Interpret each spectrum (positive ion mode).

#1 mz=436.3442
W (<5%): [71.089, 203.129 [C10H19O4+]]
M (5-20%): [167.032, 279.155, 427.314]
Vs (>50%): [149.022 [C8H5O3+], 391.283 [C24H39O4+ loss of C2H7N], 436.343 [C26H46NO4+ (precursor)]]
C26H46NO4+; most likely C26H42O4 as [M+NH4]+. No structure assigned. A better scan would help confirm this. Retention time: 334 s.

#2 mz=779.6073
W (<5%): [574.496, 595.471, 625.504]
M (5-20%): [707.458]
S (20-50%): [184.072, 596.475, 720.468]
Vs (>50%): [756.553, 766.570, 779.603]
Ion formula probably C45H84N2O6P+. Retention time: 367 s.

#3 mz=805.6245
S (20-50%): [794.568]
Vs (>50%): [184.073 [C5H15NO4P+], 805.622 [C47H86N2O6P+ (precursor)]]
C47H86N2O6P+; most likely C47H85N2O6P as [M+H]+. No structure assigned. Likely class: Sphingolipids. Retention time: 368 s.

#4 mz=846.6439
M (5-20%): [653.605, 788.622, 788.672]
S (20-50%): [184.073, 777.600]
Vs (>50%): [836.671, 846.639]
Ion formula probably C48H90NNaO7P+. A better scan would help confirm this. Retention time: 471 s.

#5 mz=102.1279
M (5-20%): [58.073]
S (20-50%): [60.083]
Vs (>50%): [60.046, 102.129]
Ion formula probably C6H16N+. Retention time: 471 s.

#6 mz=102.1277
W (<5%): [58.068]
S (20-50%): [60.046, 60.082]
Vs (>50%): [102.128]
Ion formula probably C6H16N+. Retention time: 486 s.

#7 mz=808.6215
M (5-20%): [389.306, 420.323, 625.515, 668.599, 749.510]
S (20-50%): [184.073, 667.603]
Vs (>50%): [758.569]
The ion is C47H87NO7P+. A better scan would help confirm this. Retention time: 493 s.

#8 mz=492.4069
M (5-20%): [149.023 [C8H5O3+], 363.177, 492.409 [C30H54NO4+ (precursor)]]
S (20-50%): [475.289]
Vs (>50%): [102.128 [C6H16N+]]
Ion formula probably C30H54NO4+. A better scan would help confirm this. Retention time: 512 s.

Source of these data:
Organism or sample type: Mus musculus
This injection: time: 10 months; material: plasma; treatment: maternal control diet plus BPA
Dataset: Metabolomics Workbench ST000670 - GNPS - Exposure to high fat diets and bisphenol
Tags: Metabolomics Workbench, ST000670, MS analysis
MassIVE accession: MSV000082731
